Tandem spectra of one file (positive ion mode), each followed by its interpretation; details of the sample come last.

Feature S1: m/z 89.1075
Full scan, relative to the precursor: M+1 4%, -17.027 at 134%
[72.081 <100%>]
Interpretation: Ion C4H13N2+, likely [M+H]+ of C4H12N2; structure open. Class: Organonitrogen compounds. This scan alone may not settle the call. (p = 0.72). Retention time: 7.0 min. CE 35.
Assigned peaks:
72.081 C4H10N+ (loss of NH3)
Possible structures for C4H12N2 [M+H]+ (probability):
Putrescine, NCCCCN, p=0.14
1,1-Dimethylethylenediamine, CN(C)CCN, p=0.05
N-Ethylethylenediamine, CCNCCN, p=0.04
3-aminopropyl(methanidyl)azanium, [CH2-][NH2+]CCCN, p=0.04
none of these, p=0.73

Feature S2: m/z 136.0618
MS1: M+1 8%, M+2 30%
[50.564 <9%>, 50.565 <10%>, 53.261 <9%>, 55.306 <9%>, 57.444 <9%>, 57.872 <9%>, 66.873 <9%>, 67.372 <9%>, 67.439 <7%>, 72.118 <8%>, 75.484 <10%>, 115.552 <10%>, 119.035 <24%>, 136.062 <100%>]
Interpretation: The ion is C5H6N5+. This scan alone may not settle the call. Retention time: 7.0 min. CE 35.

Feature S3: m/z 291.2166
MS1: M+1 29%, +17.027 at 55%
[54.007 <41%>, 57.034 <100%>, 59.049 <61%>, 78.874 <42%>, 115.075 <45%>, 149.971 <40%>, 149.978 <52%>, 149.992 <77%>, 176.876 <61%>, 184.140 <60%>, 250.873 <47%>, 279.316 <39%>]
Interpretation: Best ion formula, uncertain: C15H31O5+. This scan alone may not settle the call. Much of the strong signal is not assigned to this ion. Retention time: 7.0 min. CE 35.

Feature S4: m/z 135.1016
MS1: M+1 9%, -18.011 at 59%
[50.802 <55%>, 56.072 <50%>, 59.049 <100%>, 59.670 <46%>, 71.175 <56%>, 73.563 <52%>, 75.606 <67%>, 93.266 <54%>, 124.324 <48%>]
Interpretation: The ion is C6H15O3+. This scan alone may not settle the call. Much of the strong signal is not assigned to this ion. Retention time: 7.0 min. CE 35.

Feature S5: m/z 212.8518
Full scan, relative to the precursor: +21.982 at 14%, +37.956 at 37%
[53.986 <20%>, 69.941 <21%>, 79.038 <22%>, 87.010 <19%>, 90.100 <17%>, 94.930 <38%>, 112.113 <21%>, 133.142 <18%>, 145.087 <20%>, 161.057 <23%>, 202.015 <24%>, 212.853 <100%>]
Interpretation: Likely inorganic or metal-containing ion. This scan alone may not settle the call. (p = 0.78). Retention time: 7.0 min. CE 35.

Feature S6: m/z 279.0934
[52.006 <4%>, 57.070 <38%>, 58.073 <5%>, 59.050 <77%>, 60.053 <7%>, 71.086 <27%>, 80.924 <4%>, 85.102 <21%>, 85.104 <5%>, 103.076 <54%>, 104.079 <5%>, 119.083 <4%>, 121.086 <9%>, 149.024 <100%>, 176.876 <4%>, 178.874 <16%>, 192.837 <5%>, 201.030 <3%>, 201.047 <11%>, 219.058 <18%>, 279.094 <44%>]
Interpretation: Best ion formula, uncertain: C18H16OP+. The spectrum may be mixed. Retention time: 7.0 min. CE 35.

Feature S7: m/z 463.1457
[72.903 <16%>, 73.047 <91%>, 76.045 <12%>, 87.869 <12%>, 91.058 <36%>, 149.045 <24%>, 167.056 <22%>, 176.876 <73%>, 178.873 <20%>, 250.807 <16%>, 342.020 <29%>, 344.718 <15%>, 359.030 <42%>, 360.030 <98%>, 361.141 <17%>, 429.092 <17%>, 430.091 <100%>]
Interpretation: Likely siloxane background ion. This scan alone may not settle the call. (p = 0.93). Retention time: 7.0 min. CE 35.

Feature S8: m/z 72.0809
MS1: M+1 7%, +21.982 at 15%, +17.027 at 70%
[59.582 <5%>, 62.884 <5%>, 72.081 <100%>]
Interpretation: Best ion formula, uncertain: C4H10N+. This ion alone may not settle the call. Retention time: 7.0 min. CE 35.

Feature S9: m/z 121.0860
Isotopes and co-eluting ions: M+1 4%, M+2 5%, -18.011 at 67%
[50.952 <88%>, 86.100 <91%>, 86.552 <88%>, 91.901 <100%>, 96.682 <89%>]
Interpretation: Best ion formula, uncertain: C5H13O3+. Much of the strong signal is not assigned to this ion. Retention time: 7.0 min. CE 35.

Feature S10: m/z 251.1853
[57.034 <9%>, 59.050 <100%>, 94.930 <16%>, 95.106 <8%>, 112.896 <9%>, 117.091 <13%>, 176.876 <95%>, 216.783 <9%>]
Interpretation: Best ion formula, uncertain: C12H27O5+. This ion alone may not settle the call. (p = 0.88) The spectrum may be mixed. Retention time: 7.0 min. CE 35.
Assigned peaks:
117.091 C6H13O2+
59.050 C3H7O+
57.034 C3H5O+

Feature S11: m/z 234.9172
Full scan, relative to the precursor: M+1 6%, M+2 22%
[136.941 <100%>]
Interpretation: Likely inorganic or metal-containing ion. This scan alone may not settle the call. (p = 0.78). Retention time: 7.0 min. CE 35.

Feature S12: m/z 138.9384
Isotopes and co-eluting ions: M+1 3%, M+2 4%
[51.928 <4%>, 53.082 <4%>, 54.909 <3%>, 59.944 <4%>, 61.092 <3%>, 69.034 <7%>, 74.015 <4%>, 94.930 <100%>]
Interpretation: Likely inorganic or metal-containing ion. (p = 0.65). Retention time: 7.0 min. CE 35.

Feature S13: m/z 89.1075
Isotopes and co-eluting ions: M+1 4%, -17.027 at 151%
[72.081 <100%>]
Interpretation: Likely Putrescine, NCCCCN (C4H12N2, [M+H]+). This scan alone may not settle the call. (p = 0.83). Retention time: 7.0 min. CE 35.
Assigned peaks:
72.081 C4H10N+ (loss of NH3)
Possible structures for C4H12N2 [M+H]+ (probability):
Putrescine, NCCCCN, p=0.83
none of these, p=0.17

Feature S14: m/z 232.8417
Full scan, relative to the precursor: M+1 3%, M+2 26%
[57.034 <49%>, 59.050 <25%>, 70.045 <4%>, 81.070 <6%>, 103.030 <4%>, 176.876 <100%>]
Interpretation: Formula: undetermined. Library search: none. Retention time: 7.1 min. CE 35.

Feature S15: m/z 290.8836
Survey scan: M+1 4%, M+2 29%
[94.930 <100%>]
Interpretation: Likely inorganic or metal-containing ion. This scan alone may not settle the call. (p = 0.78). Retention time: 7.1 min. CE 35.

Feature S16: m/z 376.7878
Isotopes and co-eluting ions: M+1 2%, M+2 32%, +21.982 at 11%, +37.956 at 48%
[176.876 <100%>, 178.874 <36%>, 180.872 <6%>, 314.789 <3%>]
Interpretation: Likely inorganic or metal-containing ion. (p = 0.80). Retention time: 7.1 min. CE 35.

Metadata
Organism or sample type: Vibrio cholerae
MS platform: Thermo Fusion Orbitrap
Study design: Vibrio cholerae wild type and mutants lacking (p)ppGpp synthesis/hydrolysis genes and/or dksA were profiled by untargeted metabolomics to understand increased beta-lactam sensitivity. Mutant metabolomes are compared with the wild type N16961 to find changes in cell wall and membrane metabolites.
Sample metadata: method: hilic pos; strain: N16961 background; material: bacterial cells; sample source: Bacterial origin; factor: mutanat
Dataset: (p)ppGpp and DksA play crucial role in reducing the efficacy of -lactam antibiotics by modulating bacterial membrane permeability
